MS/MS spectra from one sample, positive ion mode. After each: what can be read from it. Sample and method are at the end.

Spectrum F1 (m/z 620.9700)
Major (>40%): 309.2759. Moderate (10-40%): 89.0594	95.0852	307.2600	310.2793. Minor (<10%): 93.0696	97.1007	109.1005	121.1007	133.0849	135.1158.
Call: By mass alone: 133.0849 C6H13O3+, 121.1007 C9H13+, 109.1005 C8H13+, 97.1007 C7H13+, 95.0852 C7H11+, 93.0696 C7H9+, 89.0594 C4H9O2+. Commonly read as 89.0594 (polyethylene glycol unit), though other structures fit. RT = 18.1 min

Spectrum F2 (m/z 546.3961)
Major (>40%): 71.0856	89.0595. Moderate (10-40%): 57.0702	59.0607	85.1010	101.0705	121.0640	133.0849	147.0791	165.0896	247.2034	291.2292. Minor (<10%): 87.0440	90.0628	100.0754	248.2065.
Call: [M+NH4]+ of C29H52O8; a weak lead is CCCCCCCCCc1ccc(OCCOCCOCCOCCOCCOCCOCCO)cc1 or something close to it. Confidence 0.53. RT = 18.2 min.
Candidates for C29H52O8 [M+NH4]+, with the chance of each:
- CCCCCCCCCc1ccc(OCCOCCOCCOCCOCCOCCOCCO)cc1: 0.36
- CCCCCCC(C)(C)c1ccc(OCCOCCOCCOCCOCCOCCOCCO)cc1: 0.06
- CCC(C)CCC(CC)c1ccc(OCCOCCOCCOCCOCCOCCOCCO)cc1: 0.05
- CC(C)CCCCCCc1ccc(OCCOCCOCCOCCOCCOCCOCCO)cc1: 0.03
- other: 0.50
Assigned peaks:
- 57.0702: C4H9+
- 71.0856: C5H11+
- 85.1010: C6H13+
- 87.0440: C4H7O2+
- 121.0640: C8H9O+
- 147.0791: C10H11O+
- 165.0896: C10H13O2+
- 247.2034: C17H27O+
- 291.2292: C19H31O2+

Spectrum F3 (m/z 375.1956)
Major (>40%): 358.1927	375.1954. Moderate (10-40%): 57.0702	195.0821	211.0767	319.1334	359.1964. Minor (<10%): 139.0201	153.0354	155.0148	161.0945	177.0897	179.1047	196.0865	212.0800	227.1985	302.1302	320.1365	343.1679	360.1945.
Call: C22H31O3S+; most likely C22H30O3S as [M+H]+. No structure assigned. Confidence 0.72. RT = 18.2 min.
Candidates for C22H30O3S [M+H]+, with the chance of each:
- Cc1cc(O)c(C(C)(C)C)cc1S(=O)c1cc(C(C)(C)C)c(O)cc1C: 0.18
- Cc1cc(S(=O)c2cc(C)c(O)c(C(C)(C)C)c2)cc(C(C)(C)C)c1O: 0.18
- other: 0.64
Assigned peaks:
- 57.0702: C4H9+
- 139.0201: C7H7OS+
- 153.0354: C8H9OS+
- 155.0148: C7H7O2S+
- 161.0945: C11H13O+
- 177.0897: C11H13O2+
- 179.1047: C11H15O2+
- 195.0821: C11H15OS+
- 211.0767: C11H15O2S+
- 227.1985: C14H27O2+
- 319.1334: C18H23O3S+ (loss of C4H8)
- 358.1927: C22H30O2S+•
- 375.1954: C22H31O3S+ (precursor)

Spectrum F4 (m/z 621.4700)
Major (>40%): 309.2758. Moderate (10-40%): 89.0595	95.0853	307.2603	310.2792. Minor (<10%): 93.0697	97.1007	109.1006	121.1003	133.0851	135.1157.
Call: Tentative composition C33H66NO9+. The selected precursor is its M+1 isotope peak. Confidence 0.67. RT = 18.1 min

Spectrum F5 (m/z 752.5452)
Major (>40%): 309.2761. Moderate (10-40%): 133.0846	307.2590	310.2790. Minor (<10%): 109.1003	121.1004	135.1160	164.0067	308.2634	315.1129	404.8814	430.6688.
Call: By mass alone: 135.1160 C10H15+, 109.1003 C8H13+. RT = 18.2 min

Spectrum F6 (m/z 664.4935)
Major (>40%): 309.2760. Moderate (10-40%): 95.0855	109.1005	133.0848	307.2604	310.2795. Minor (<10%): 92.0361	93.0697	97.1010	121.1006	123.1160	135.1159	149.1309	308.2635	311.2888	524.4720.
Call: C35H70NO10+; most likely C35H66O10 as [M+NH4]+. No structure assigned. Confidence 0.89. RT = 18.0 min.
Assigned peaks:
- 93.0697: C7H9+
- 95.0855: C7H11+
- 97.1010: C7H13+
- 109.1005: C8H13+
- 121.1006: C9H13+
- 123.1160: C9H15+
- 135.1159: C10H15+
- 149.1309: C11H17+
- 307.2604: C20H35O2+
- 309.2760: C20H37O2+

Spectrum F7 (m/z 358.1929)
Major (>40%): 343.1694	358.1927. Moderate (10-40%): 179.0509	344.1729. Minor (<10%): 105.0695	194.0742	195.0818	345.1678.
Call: Tentative composition C20H28N3OS+. A better scan would help confirm this. Confidence 0.70. RT = 18.2 min.
Assigned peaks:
- 105.0695: C8H9+
- 179.0509: C10H11OS+
- 194.0742: C9H12N3S+
- 195.0818: C11H15OS+
- 343.1694: C19H25N3OS+•
- 358.1927: C20H28N3OS+ (precursor)

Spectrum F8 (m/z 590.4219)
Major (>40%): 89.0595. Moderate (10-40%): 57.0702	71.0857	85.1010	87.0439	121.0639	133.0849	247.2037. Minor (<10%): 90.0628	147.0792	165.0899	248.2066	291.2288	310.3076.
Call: [M+NH4]+ of C31H56O9; a weak lead is CCCCCCCCCc1ccc(OCCOCCOCCOCCOCCOCCOCCOCCO)cc1 or something close to it. Confidence 0.53. RT = 18.1 min.
Candidates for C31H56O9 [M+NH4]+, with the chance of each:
- CCCCCCCCCc1ccc(OCCOCCOCCOCCOCCOCCOCCOCCO)cc1: 0.37
- CCCCCCC(C)(C)c1ccc(OCCOCCOCCOCCOCCOCCOCCOCCO)cc1: 0.07
- CCC(C)CCC(CC)c1ccc(OCCOCCOCCOCCOCCOCCOCCOCCO)cc1: 0.03
- other: 0.53
Assigned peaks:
- 57.0702: C4H9+
- 71.0857: C5H11+
- 85.1010: C6H13+
- 87.0439: C4H7O2+
- 121.0639: C8H9O+
- 147.0792: C10H11O+
- 165.0899: C10H13O2+
- 247.2037: C17H27O+
- 310.3076: C20H40NO+

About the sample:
Sample origin: Theonella swinhoei
MS platform: Q Exactive
Sample metadata: strain: yellow chemotype
Study: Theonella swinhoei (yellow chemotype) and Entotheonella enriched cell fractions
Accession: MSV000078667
